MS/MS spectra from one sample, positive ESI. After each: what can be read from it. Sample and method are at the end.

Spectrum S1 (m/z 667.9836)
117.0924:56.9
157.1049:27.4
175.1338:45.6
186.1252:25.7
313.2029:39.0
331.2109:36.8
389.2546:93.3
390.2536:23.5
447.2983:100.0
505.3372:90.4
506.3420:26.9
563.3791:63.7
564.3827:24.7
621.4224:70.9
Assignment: Formula: undetermined. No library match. Retention time: 9.3 min.

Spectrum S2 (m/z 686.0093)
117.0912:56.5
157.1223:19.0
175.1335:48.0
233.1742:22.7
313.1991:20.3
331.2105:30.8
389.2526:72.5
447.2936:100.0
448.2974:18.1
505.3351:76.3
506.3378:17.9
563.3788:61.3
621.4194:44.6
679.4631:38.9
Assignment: Fragments with one fitting formula: 157.1223 C9H17O2+, 117.0912 C6H13O2+. Formula: undetermined. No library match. Retention time: 9.5 min.

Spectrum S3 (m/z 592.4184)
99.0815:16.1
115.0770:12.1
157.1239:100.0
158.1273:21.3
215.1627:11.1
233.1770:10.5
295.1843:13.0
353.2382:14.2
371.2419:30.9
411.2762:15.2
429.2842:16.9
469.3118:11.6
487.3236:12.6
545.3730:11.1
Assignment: Formula: undetermined. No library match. Retention time: 9.6 min.

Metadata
Source given for the study: food fermentation metagenome
Mass spectrometer: maXis
Preparation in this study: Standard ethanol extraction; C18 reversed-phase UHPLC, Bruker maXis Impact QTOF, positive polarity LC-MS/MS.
Extract: ethanol
Material: Belgian Abbey Yeast
Food category: Yeast
Method: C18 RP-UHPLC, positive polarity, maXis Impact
Study: GFOP - Food - Plate18 fermentedLQ
